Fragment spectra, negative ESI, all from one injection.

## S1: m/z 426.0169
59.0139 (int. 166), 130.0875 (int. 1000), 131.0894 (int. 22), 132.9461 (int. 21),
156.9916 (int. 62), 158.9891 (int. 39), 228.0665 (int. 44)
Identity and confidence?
Fragments with one fitting formula: 59.0139 C2H3O2-. Formula candidates: C15H18Cl2NO7S-, score 0.11. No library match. tR 4.3 min.

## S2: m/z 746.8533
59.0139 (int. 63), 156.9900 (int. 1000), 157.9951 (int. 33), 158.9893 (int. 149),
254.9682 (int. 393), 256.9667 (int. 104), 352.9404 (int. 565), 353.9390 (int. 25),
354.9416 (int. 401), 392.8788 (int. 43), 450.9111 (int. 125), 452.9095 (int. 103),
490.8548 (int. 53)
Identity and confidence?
Reads as salt cluster ion (C11H16O22PNa6K2-). Confidence 0.61. tR 4.3 min.

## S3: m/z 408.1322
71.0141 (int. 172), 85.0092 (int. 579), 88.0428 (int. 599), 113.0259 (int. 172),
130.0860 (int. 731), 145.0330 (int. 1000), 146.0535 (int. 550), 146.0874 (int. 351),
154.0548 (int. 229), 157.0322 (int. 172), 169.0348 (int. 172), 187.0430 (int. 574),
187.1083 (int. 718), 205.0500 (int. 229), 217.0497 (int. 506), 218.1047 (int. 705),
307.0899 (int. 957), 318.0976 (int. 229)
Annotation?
Fragments with one fitting formula: 71.0141 C3H3O2-. Formula: undetermined. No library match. tR 4.4 min.

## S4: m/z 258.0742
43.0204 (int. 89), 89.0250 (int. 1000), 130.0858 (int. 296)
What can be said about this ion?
Fragments with one fitting formula: 89.0250 C3H5O3-. Formula candidates: C7H17NO7P-, score 0.39; C9H12N3O6-, score 0.10. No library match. tR 4.4 min.

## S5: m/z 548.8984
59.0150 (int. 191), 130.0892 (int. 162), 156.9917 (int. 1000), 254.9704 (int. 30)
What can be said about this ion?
Reads as salt cluster ion (C6H8O14F6P2Na3-). Confidence 0.84. tR 4.2 min.

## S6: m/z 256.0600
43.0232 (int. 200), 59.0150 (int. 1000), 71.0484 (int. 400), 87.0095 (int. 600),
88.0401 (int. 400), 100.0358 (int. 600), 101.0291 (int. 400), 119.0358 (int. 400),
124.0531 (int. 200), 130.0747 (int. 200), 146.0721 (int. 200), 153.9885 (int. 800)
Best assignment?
Tentatively N-acetylglucosamine, CC(=O)NC1C(O)OC(CO)C(O)C1O or a related isomer (C8H15NO6, [M+Cl]-). tR 4.4 min.

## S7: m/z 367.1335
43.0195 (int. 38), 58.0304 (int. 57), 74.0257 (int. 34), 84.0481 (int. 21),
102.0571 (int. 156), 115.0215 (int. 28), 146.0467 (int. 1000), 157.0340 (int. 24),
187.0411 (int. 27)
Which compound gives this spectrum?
Fragments with one fitting formula: 102.0571 C4H8NO2-, 58.0304 C2H4NO-. Formula candidates: C17H23N2O5S-, score 0.40. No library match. tR 4.4 min.

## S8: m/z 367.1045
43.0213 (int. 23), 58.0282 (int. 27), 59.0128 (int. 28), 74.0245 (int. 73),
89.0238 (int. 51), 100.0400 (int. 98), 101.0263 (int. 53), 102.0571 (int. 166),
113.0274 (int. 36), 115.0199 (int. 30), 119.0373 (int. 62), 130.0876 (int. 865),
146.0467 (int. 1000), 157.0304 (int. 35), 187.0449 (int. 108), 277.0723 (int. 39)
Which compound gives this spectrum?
Fragments with one fitting formula: 102.0571 C4H8NO2-, 89.0238 C3H5O3-, 74.0245 C2H4NO2-. Formula: undetermined. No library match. The spectrum may be mixed. tR 4.4 min.

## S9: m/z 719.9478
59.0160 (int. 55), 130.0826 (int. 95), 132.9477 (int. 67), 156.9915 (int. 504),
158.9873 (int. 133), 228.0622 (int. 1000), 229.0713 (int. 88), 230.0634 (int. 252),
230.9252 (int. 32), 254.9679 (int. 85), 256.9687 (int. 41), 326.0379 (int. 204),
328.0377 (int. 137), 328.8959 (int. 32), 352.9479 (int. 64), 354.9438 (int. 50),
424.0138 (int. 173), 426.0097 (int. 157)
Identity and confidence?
Formula candidates: C19H16NO25P2-, score 0.12. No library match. tR 4.3 min.

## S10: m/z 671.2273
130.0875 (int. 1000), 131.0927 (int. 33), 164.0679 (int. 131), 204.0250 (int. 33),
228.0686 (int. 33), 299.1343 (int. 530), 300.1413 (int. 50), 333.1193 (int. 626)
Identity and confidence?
Formula candidates: C24H39N4O18-, score 0.11. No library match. tR 4.4 min.

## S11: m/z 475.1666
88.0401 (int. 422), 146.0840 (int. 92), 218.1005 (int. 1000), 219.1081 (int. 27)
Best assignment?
Fragments with one fitting formula: 88.0401 C3H6NO2-. Formula candidates: C18H27N4O11-, score 0.14. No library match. tR 4.4 min.

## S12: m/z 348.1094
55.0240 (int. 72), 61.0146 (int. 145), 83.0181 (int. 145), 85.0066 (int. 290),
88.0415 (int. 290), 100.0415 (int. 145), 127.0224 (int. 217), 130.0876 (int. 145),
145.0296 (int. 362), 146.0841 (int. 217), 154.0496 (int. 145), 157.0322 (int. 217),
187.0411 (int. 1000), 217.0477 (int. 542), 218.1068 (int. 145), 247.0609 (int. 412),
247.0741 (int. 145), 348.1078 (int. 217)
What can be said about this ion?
Neutral losses: C8H13NO5 to 145.0296. Fragments with one fitting formula: 100.0415 C4H6NO2-, 88.0415 C3H6NO2-. Formula: undetermined. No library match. tR 4.5 min.

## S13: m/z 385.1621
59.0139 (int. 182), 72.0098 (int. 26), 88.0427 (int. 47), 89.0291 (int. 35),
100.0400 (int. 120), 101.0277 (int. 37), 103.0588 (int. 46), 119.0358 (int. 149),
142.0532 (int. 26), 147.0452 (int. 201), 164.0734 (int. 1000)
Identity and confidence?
Ion formula probably C17H25N2O8-. Some main peaks are unassigned, so the spectrum may be mixed. tR 4.4 min.

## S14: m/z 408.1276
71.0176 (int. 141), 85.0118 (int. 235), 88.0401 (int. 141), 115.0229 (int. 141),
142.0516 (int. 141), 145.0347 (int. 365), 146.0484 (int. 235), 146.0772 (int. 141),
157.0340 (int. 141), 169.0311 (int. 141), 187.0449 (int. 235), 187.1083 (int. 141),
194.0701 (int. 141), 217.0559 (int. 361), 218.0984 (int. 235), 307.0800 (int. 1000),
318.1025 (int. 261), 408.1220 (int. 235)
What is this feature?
Fragments with one fitting formula: 142.0516 C6H8NO3-, 88.0401 C3H6NO2-. Formula: undetermined. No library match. tR 4.4 min.

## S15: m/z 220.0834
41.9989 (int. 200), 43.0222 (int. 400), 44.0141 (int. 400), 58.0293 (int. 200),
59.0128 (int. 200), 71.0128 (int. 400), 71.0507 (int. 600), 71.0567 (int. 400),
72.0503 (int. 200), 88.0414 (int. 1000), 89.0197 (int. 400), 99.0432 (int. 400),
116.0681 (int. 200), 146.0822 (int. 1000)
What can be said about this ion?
Ion formula probably C8H14NO6-. Confidence 0.80. tR 4.4 min.
Peak formulas, by exact mass: 146.0822 C6H12NO3- (loss of C2H2O3) | 88.0414 C3H6NO2- | 71.0507 C4H7O- | 71.0128 C3H3O2- | 59.0128 C2H3O2- | 58.0293 C2H4NO- | 44.0141 CH2NO- | 41.9989 CNO-

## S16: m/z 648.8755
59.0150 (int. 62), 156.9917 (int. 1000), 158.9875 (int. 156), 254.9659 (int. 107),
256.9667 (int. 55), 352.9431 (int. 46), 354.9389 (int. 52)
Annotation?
Reads as salt cluster ion (C11H13O18Na6K2-). Confidence 0.74. tR 4.3 min.

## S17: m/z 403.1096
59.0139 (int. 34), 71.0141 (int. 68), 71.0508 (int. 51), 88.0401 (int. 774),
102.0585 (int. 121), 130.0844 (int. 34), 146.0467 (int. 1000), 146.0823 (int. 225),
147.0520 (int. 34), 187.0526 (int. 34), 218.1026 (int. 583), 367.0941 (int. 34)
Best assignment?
Fragments with one fitting formula: 146.0823 C6H12NO3-, 88.0401 C3H6NO2-, 71.0141 C3H3O2-. Formula candidates: C14H19N4O10-, score 0.34. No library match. tR 4.4 min.

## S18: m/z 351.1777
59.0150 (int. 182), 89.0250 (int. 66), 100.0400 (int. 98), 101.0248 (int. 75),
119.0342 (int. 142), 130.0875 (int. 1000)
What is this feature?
Ion formula probably C14H27N2O8-. Confidence 0.52. tR 4.4 min.
Peak formulas, by exact mass: 130.0875 C6H12NO2- | 119.0342 C4H7O4- | 101.0248 C4H5O3- | 100.0400 C4H6NO2- | 89.0250 C3H5O3- | 59.0150 C2H3O2-

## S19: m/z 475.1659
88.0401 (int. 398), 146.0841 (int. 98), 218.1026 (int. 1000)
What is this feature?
Fragments with one fitting formula: 88.0401 C3H6NO2-. Formula candidates: C18H27N4O11-, score 0.09. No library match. tR 4.5 min.

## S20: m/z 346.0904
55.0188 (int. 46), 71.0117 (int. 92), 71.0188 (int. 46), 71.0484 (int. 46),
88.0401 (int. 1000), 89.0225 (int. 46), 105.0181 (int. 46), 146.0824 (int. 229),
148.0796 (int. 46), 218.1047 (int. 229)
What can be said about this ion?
Ion formula probably C11H21ClNO9-. This ion alone may not settle the call. Confidence 0.81. tR 4.5 min.
Peak formulas, by exact mass: 218.1047 C9H16NO5- | 146.0824 C6H12NO3- | 105.0181 C3H5O4- | 88.0401 C3H6NO2- | 55.0188 C3H3O-

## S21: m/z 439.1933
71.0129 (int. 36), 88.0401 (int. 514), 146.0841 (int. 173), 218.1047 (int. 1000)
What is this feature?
Fragments with one fitting formula: 88.0401 C3H6NO2-. Formula candidates: C17H31N2O11-, score 0.11. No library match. tR 4.4 min.

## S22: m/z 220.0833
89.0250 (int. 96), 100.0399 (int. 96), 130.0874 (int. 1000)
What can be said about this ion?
Ion formula probably C8H14NO6-. Confidence 0.83. tR 4.4 min.
Peak formulas, by exact mass: 130.0874 C6H12NO2- (loss of C2H2O4) | 100.0399 C4H6NO2- | 89.0250 C3H5O3-

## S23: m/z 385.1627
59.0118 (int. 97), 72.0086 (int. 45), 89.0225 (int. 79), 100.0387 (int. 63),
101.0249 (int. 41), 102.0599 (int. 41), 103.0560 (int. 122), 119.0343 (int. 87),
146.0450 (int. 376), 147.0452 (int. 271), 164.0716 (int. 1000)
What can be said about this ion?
Ion formula probably C17H25N2O8-. Confidence 0.59. tR 4.5 min.
Peak formulas, by exact mass: 164.0716 C9H10NO2- | 147.0452 C9H7O2- | 146.0450 C5H8NO4- | 119.0343 C4H7O4- | 103.0560 C8H7- | 101.0249 C4H5O3- | 72.0086 C2H2NO2-

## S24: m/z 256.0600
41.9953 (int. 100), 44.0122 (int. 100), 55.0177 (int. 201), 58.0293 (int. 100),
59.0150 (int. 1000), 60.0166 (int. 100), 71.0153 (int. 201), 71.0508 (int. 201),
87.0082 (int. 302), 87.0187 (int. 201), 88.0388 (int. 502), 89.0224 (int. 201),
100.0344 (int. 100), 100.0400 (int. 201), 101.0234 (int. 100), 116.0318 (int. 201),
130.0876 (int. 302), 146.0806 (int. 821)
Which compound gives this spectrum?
Ion formula probably C8H15ClNO6-. This scan alone may not settle the call. tR 4.4 min.

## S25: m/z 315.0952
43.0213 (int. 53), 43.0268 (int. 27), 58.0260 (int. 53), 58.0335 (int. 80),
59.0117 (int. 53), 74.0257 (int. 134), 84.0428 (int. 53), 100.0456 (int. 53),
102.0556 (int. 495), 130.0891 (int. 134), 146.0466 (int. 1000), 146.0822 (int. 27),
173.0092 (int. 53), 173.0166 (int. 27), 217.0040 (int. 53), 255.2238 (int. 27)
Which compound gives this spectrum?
Composition C10H19O11-; not identified further. This ion alone may not settle the call. Some main peaks are unassigned, so the spectrum may be mixed. tR 4.4 min.

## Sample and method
Source: Homo sapiens
Instrument: ABI Sciex 6600 TripleTOF
Sample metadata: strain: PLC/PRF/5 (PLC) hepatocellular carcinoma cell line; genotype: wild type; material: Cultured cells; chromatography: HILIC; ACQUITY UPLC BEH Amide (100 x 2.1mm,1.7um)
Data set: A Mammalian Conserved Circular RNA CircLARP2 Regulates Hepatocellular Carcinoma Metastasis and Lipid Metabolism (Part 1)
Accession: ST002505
